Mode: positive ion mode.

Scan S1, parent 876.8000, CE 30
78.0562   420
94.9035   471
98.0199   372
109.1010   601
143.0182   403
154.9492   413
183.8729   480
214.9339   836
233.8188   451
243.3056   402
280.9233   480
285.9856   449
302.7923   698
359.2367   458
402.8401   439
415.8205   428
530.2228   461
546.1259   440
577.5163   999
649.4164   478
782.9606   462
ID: Best ion formula, uncertain: C55H106NO6+. Much of the strong signal is not assigned to this ion. RT = 25.0 min

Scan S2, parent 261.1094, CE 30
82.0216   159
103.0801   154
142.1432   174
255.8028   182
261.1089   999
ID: Composition C13H18NaO4+; not identified further. This ion alone may not settle the call. RT = 24.9 min

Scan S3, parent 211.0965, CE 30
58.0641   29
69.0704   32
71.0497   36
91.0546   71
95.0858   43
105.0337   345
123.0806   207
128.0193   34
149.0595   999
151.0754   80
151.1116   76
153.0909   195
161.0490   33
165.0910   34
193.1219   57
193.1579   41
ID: Tentatively 2-(2-Hydroxyethoxy)ethyl benzoate, O=C(OCCOCCO)c1ccccc1 or a related isomer (C11H14O4, [M+H]+). Likely class: Benzene and substituted derivatives. The spectrum may be mixed. RT = 25.0 min.
Ranked candidates for C11H14O4 [M+H]+: 0.50 2-(2-Hydroxyethoxy)ethyl benzoate, O=C(OCCOCCO)c1ccccc1; 0.50 not listed

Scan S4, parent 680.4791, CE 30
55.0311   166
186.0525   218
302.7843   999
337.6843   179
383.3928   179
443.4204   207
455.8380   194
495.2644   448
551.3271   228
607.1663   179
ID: Best ion formula, uncertain: C42H67NO4P+. This ion alone may not settle the call. Much of the strong signal is not assigned to this ion. RT = 25.0 min

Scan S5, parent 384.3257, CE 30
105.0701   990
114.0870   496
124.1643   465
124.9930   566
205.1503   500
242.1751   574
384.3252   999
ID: Best ion formula, uncertain: C26H42NO+. Much of the strong signal is not assigned to this ion. RT = 25.0 min

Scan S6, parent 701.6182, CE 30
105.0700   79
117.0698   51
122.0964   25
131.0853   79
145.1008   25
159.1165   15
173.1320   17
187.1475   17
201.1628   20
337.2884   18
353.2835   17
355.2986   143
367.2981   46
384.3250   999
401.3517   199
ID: Best ion formula, uncertain: C44H81N2O4+. Likely class: Fatty Acyls. RT = 24.9 min.
Ranked candidates for C44H80N2O4 [M+H]+: 0.51 CCCCCCC(O)CCCCCCCCCCC(=O)NCc1cccc(CNC(=O)CCCCCCCCCCC(O)CCCCCC)c1; 0.49 not listed

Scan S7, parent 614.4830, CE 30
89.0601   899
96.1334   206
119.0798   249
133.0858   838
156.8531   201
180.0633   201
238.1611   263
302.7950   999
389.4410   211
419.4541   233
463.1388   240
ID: Best ion formula, uncertain: C31H68NO10+. RT = 24.9 min

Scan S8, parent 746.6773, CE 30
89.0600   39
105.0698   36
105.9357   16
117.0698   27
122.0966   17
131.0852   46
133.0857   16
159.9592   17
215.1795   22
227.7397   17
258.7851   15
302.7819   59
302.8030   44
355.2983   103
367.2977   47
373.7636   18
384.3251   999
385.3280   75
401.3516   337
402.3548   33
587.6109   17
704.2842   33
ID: Candidate ion formulas, none certain: C44H93NO5P+ (54% of fragment height). RT = 24.9 min

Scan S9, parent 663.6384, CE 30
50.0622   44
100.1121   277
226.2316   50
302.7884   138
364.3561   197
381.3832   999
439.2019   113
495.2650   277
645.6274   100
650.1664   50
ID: Composition C42H83N2O3+; not identified further. This ion alone may not settle the call. The spectrum may be mixed. RT = 24.9 min

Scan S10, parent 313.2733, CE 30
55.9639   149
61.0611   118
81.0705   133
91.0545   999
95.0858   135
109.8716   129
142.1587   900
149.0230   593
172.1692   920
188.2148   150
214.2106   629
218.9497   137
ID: Unknown. The spectrum may be mixed. RT = 24.9 min

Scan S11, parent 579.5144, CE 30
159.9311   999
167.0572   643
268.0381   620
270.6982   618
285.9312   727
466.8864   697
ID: Reads as inorganic or metal-containing ion. RT = 25.0 min

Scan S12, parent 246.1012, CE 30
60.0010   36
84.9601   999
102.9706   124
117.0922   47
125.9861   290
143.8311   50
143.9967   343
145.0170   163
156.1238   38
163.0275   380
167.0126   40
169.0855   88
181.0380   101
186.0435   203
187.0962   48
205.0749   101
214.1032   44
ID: Likely calcium adduct ion: CaC9H20NO4+. RT = 25.0 min

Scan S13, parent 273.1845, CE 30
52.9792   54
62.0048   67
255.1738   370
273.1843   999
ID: Best ion formula, uncertain: C18H25O2+. RT = 25.0 min

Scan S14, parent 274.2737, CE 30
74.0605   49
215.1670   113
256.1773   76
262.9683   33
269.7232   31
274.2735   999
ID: Best ion formula, uncertain: C16H36NO2+. This scan alone may not settle the call. RT = 25.0 min

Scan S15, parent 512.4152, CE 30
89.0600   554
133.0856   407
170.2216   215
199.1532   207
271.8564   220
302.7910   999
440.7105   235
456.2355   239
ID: Best ion formula, uncertain: C26H58NO8+. Much of the strong signal is not assigned to this ion. RT = 24.9 min

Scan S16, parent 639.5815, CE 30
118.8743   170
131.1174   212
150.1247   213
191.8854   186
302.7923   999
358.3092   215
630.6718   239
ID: Reads as inorganic or metal-containing ion. RT = 24.9 min

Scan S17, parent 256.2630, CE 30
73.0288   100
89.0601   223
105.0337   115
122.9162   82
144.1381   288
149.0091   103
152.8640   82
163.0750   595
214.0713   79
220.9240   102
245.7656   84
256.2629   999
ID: No confident match or formula. RT = 25.0 min

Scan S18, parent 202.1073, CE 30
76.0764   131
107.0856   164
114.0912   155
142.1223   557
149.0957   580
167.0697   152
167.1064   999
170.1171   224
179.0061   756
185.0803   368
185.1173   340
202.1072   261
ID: Best ion formula, uncertain: C9H16NO4+. This spectrum alone may not be enough to confirm it. The spectrum may be mixed. RT = 25.0 min

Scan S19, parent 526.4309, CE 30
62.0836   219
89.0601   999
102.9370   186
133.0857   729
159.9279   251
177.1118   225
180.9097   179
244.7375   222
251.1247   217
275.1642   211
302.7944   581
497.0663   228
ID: Best ion formula, uncertain: C27H60NO8+. This spectrum alone may not be enough to confirm it. RT = 25.0 min

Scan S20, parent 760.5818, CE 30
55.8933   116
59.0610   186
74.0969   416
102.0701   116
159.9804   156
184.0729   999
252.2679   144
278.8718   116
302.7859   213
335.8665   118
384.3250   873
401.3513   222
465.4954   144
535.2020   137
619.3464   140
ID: Not annotated. The spectrum may be mixed. RT = 24.9 min

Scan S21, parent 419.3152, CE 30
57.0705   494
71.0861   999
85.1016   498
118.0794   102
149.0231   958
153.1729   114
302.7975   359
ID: Ion C26H43O4+, likely [M+H]+ of C26H42O4; structure open. Likely class: Benzene and substituted derivatives. RT = 24.9 min.
Ranked candidates for C26H42O4 [M+H]+: 0.30 Diisononyl phthalate, CC(C)CCCCCCOC(=O)c1ccccc1C(=O)OCCCCCCC(C)C; 0.05 Bis(3,5,5-trimethylhexyl) phthalate, CC(CCOC(=O)c1ccccc1C(=O)OCCC(C)CC(C)(C)C)CC(C)(C)C; 0.03 bis(2,4-dimethylheptyl) benzene-1,2-dicarboxylate, CCCC(C)CC(C)COC(=O)c1ccccc1C(=O)OCC(C)CC(C)CCC; 0.62 not listed

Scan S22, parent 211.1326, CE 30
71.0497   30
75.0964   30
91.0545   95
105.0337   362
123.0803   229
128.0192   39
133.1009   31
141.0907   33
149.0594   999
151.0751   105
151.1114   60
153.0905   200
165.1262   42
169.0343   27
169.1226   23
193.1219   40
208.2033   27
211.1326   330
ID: Ion C12H19O3+, likely [M+H]+ of C12H18O3; structure open. RT = 25.0 min

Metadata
MS platform: Thermo Q Exactive HF-X Orbitrap
Sample metadata: run type: pooled QC; method: data-dependent MS2, positive mode; material: Hep3B Cells; chromatography: Reversed phase; Thermo Accucore C30 (150 x 2.1mm,2.6um)
Dataset: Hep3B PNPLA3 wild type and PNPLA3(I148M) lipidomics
